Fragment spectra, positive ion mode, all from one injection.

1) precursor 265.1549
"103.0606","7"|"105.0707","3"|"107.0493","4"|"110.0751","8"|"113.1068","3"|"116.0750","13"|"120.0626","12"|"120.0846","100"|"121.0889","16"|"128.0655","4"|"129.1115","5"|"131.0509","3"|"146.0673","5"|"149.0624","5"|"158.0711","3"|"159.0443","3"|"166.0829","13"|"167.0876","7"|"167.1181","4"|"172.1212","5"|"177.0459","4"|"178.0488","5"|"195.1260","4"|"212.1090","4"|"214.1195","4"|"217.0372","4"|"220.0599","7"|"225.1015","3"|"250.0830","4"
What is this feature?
Ion C14H21N2O3+, likely [M+H]+ of C14H20N2O3; structure open. Much of the strong signal is not assigned to this ion. tR 2.0 min.

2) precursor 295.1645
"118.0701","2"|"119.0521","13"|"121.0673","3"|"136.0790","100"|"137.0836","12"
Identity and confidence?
Tentative composition C15H23N2O4+. A better scan would help confirm this. Much of the strong signal is not assigned to this ion. tR 2.0 min.

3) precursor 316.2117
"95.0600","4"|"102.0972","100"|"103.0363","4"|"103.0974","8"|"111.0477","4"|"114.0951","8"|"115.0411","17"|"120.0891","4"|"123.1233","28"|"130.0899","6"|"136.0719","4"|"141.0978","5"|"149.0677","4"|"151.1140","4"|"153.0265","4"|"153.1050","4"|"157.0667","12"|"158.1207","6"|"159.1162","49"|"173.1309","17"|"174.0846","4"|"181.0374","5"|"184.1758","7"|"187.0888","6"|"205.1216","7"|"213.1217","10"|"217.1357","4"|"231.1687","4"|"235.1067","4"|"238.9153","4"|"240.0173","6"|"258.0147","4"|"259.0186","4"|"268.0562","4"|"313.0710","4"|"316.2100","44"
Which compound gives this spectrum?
Tentative composition C16H30NO5+. A better scan would help confirm this. tR 2.3 min.

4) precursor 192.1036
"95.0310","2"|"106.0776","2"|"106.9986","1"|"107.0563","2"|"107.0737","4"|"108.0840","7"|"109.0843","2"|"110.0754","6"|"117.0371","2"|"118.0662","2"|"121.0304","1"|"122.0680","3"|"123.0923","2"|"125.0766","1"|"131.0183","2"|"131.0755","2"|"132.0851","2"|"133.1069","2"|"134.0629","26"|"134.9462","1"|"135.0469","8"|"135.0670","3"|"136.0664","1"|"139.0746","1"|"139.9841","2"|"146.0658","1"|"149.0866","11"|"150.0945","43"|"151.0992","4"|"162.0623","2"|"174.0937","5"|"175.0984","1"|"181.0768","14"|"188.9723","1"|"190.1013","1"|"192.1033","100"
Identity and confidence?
Ion formula C11H14NO2+; adduct and structure open. tR 2.4 min.

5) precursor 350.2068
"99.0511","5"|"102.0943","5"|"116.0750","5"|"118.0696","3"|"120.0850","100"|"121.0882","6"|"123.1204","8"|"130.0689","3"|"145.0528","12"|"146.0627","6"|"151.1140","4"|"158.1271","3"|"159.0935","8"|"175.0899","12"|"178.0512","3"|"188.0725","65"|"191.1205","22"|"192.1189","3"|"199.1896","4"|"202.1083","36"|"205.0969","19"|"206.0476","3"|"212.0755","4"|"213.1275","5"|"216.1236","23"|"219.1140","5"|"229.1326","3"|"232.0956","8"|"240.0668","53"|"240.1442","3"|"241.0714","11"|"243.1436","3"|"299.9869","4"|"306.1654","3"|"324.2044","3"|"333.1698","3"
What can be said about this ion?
Ion C18H28N3O4+, likely [M+H]+ of C18H27N3O4; structure open. tR 3.2 min.
Peaks:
- 219.1140 = C12H15N2O2+
- 216.1236 = C10H18NO4+
- 213.1275 = C15H17O+
- 205.0969 = C11H13N2O2+
- 202.1083 = C9H16NO4+
- 191.1205 = C11H15N2O+
- 188.0725 = C11H10NO2+
- 159.0935 = C10H11N2+
- 145.0528 = C9H7NO+•

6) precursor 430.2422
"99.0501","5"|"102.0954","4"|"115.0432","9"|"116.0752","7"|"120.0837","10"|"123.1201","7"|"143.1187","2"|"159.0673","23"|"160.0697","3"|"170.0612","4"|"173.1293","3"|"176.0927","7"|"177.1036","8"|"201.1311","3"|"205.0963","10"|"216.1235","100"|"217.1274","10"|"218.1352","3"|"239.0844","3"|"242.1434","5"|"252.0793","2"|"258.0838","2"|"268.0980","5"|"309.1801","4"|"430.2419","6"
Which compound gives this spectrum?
Tentatively COC(=O)CCC(=O)OCCN1C(C)(C)CC(OC(=O)CCC(=O)OC)CC1(C)C (C21H35NO8, [M+H]+). A better scan would help confirm this. tR 3.3 min.
Ranked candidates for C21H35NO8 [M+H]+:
- COC(=O)CCC(=O)OCCN1C(C)(C)CC(OC(=O)CCC(=O)OC)CC1(C)C, p=60%
- other, p=40%
Peaks:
- 430.2419 = C21H36NO8+ (precursor)
- 216.1235 = C10H18NO4+
- 176.0927 = C7H14NO4+
- 159.0673 = C7H11O4+

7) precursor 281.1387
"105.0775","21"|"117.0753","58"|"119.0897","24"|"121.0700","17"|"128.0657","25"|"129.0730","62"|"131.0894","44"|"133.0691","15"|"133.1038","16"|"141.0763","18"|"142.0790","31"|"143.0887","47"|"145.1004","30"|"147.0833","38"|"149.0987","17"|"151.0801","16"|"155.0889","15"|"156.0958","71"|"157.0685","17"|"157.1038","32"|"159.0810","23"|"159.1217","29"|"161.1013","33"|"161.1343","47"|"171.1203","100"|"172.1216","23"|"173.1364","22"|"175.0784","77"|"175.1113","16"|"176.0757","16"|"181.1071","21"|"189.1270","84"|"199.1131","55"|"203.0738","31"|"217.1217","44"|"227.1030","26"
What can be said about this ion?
Ion formula C15H21O5+; adduct and structure open. A better scan would help confirm this. Much of the strong signal is not assigned to this ion. tR 4.2 min.

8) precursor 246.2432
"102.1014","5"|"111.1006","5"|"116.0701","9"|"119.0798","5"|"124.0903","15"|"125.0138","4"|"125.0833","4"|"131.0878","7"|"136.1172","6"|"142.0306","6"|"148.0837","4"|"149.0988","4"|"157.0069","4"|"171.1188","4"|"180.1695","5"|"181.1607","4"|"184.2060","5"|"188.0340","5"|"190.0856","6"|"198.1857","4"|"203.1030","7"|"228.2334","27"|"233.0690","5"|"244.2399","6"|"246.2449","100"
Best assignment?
Ion formula C14H32NO2+; adduct and structure open. A better scan would help confirm this. tR 4.3 min.

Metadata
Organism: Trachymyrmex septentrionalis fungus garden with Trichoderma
MS platform: impact
Sample metadata: extract: dichloromethane-methanol 2:1; material: fungus garden; treatment: Trichoderma sp. JKS1884
Dataset: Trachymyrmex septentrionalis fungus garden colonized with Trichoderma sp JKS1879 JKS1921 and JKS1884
